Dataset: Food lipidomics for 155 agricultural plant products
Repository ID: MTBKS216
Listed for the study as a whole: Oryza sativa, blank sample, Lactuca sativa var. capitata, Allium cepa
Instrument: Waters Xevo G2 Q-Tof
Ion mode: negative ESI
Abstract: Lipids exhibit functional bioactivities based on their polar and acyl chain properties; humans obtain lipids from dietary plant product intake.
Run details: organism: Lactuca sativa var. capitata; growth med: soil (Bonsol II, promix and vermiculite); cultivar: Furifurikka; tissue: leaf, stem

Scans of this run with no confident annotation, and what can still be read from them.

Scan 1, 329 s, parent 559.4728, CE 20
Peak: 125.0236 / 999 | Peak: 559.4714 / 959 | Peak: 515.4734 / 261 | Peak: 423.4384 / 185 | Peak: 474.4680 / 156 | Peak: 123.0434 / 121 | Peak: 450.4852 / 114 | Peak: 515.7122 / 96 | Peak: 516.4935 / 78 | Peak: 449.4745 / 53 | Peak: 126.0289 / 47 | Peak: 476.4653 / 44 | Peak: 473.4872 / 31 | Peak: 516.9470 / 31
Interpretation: Best ion formula, uncertain: C36H63O4-.
Peak formulas, by exact mass: 125.0236 C6H5O3-; 559.4714 C36H63O4- precursor

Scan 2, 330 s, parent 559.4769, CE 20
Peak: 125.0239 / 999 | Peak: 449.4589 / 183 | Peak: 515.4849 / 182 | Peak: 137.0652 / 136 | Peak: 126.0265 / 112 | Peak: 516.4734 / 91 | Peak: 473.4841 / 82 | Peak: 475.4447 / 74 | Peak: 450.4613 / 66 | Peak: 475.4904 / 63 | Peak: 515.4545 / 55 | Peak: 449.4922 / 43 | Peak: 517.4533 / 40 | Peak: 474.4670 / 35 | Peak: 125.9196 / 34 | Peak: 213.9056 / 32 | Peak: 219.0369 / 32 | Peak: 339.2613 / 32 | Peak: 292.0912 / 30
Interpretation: Ion C36H63O4-, likely [M-H]- of C36H64O4; structure open. A better scan would help confirm this.
Peak formulas, by exact mass: 125.0239 C6H5O3-; 475.4904 C33H63O-; 515.4849 C35H63O2-
Chance of each structure for C36H64O4 [M-H]-: 0.15 CCCCCCCCCCCCCCCCCCCCCCCCCCCCCC(=O)c1c(O)cc(O)cc1O (in silico); 0.85 other

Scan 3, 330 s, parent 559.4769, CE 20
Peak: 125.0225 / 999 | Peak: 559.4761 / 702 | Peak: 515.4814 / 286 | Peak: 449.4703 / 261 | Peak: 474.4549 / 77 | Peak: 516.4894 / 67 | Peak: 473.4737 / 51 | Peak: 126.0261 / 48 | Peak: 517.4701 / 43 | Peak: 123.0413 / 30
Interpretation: Ion formula C36H63O4-; adduct and structure open. A better scan would help confirm this.

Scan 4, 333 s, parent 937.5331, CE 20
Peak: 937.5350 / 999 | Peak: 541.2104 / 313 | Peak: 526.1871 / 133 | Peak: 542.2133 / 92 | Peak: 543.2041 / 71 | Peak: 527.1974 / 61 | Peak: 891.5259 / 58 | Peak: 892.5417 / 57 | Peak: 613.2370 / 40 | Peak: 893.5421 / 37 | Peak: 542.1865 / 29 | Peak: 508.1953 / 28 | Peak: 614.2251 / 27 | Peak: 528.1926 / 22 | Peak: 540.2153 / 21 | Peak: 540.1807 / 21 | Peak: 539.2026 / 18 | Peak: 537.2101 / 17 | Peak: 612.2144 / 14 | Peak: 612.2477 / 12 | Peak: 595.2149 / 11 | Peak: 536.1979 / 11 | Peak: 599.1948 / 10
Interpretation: Neutral losses: CO2 to 893.5421, CH2O2 to 891.5259.

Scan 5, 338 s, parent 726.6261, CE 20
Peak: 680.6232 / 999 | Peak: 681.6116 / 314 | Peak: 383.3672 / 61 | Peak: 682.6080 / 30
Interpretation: Ion formula C43H84NO7-; adduct and structure open. A better scan would help confirm this.
Peak formulas, by exact mass: 383.3672 C28H47-; 680.6232 C42H82NO5-

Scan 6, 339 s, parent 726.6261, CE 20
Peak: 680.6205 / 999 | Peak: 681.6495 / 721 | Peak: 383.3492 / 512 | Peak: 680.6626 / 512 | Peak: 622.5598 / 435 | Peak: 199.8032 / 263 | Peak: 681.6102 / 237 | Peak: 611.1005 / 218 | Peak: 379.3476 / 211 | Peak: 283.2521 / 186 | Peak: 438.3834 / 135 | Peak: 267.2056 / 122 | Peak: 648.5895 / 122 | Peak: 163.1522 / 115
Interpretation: Best ion formula, uncertain: C43H84NO7-.

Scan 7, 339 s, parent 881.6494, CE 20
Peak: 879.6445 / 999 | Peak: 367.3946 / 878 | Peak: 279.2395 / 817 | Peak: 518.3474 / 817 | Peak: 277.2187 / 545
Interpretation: Best ion formula, uncertain: C54H89O9-. A better scan would help confirm this.
Peak formulas, by exact mass: 277.2187 C18H29O2-; 367.3946 C25H51O-

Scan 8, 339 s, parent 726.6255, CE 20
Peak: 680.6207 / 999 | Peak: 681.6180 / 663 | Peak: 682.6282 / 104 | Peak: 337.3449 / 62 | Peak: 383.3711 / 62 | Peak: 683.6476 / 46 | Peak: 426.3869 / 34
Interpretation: Ion formula C43H84NO7-; adduct and structure open. Class: Sphingolipids. A better scan would help confirm this.
Peak formulas, by exact mass: 337.3449 C23H45O-; 680.6207 C42H82NO5-

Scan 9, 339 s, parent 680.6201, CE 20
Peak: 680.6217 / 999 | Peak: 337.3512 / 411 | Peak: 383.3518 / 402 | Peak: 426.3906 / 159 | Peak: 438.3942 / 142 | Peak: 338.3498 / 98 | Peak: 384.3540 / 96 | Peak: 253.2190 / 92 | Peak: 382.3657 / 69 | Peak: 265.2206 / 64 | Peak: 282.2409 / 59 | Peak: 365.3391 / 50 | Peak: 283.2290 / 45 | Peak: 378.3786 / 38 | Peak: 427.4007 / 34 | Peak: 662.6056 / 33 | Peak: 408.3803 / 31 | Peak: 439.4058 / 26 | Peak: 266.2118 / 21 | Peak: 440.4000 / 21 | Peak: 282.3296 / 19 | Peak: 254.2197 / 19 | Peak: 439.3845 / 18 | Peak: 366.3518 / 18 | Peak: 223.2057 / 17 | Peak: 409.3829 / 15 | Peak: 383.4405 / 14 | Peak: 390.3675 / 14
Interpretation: Ion formula C42H82NO5-; adduct and structure open. A better scan would help confirm this.

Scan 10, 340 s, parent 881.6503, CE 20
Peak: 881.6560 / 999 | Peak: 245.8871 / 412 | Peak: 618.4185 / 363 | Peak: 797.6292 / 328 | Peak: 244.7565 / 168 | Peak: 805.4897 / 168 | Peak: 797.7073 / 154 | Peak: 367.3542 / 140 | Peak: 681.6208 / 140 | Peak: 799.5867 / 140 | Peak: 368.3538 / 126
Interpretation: Best ion formula, uncertain: C54H89O9-. A better scan would help confirm this.

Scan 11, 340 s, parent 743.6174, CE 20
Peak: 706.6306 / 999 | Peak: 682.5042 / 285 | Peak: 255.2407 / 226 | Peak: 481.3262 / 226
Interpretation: Best ion formula, uncertain: C47H83O6-. A better scan would help confirm this. Some main peaks are unassigned, so the spectrum may be mixed.

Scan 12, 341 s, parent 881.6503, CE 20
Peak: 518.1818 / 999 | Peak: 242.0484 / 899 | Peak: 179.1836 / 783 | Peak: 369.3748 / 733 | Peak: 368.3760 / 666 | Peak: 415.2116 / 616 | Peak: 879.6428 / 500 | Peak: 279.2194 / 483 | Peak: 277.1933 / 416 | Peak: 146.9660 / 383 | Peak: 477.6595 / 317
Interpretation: Best ion formula, uncertain: C54H89O9-. A better scan would help confirm this.

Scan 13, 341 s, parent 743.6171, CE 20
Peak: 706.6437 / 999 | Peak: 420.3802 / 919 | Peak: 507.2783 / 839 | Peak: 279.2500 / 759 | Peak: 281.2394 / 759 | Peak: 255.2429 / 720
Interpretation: Best ion formula, uncertain: C47H83O6-. A better scan would help confirm this.

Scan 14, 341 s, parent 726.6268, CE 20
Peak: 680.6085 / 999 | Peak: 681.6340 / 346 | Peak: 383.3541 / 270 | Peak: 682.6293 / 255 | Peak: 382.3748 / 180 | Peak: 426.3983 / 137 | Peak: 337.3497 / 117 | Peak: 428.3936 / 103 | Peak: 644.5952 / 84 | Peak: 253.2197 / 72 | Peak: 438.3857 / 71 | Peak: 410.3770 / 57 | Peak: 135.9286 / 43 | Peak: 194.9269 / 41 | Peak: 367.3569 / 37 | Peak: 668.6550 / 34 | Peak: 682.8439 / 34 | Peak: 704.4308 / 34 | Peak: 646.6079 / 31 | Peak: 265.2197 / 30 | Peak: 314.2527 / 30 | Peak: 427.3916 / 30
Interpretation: Ion formula C43H84NO7-; adduct and structure open. A better scan would help confirm this.

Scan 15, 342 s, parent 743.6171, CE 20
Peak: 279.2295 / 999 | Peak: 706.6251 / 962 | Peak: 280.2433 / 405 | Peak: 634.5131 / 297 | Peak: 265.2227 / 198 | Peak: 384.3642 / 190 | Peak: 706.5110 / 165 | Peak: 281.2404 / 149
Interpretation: Best ion formula, uncertain: C47H83O6-. Some main peaks are unassigned, so the spectrum may be mixed.

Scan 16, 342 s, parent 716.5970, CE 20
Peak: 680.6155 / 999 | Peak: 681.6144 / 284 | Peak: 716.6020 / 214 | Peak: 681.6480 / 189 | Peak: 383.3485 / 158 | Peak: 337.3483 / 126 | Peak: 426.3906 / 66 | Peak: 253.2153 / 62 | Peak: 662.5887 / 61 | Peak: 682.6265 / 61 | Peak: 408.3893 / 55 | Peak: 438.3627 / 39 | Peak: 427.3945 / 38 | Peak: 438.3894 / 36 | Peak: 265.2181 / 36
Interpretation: Probably Cer 42:1;O4, C42H83NO5, as [M+Cl]-. Another ion of the same compound would help confirm this.
Peak formulas, by exact mass: 253.2153 C16H29O2-; 337.3483 C23H45O-; 662.5887 C39H81ClNO4-; 680.6155 C42H82NO5-; 716.6020 C42H83ClNO5- precursor

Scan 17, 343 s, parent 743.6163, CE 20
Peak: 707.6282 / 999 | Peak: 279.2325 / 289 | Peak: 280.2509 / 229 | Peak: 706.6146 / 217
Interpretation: Best ion formula, uncertain: C47H83O6-. A better scan would help confirm this. Some main peaks are unassigned, so the spectrum may be mixed.

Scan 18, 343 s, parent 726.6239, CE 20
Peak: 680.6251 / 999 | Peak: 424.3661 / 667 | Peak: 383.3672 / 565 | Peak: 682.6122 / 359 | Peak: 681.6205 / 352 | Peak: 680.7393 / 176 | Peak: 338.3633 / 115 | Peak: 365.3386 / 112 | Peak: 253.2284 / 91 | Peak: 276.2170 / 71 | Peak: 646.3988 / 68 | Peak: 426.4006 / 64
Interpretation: Best ion formula, uncertain: C43H84NO7-. A better scan would help confirm this.

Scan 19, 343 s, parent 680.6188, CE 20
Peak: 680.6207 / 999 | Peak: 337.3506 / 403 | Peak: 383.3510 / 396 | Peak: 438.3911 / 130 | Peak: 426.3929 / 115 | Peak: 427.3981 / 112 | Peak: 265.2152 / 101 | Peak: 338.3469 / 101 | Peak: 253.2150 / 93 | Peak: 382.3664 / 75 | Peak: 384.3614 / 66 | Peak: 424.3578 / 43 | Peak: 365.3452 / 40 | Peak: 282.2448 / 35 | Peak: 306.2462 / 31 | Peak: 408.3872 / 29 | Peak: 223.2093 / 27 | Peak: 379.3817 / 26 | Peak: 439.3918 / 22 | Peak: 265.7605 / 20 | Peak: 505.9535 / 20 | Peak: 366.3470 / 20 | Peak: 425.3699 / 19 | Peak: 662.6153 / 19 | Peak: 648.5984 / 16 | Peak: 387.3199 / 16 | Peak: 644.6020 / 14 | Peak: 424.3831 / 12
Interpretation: Ion formula C42H82NO5-; adduct and structure open. A better scan would help confirm this.
